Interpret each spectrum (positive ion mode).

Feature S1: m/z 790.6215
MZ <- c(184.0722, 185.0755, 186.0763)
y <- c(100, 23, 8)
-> Likely the lipid PC 36:1 (C44H86NO8P, [M+H]+). What was isolated is the M+2 isotope of that ion. Elutes at 12.9 min. CE 27.

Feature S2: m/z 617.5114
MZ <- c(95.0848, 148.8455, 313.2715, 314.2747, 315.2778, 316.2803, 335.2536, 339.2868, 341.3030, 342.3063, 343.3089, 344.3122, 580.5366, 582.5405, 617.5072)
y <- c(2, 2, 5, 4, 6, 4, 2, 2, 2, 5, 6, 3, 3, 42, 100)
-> Composition C37H70NaO5+; not identified further. Elutes at 12.9 min. CE 27.

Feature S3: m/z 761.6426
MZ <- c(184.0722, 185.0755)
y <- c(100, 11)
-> Likely the lipid SM 38:1;O2 (C43H87N2O6P, [M+H]+). What was isolated is the M+2 isotope of that ion. Elutes at 13.0 min. CE 27.

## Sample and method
Organism: Helicoverpa armigera
MS platform: Thermo Fusion Tribrid Orbitrap
This injection: method: positive mode; medium: artificial diet; material: whole larvae; treatment: artificial diet with rCanPI-7 protease inhibitor; time: early response (0.5-6 h); sample source: Early
Data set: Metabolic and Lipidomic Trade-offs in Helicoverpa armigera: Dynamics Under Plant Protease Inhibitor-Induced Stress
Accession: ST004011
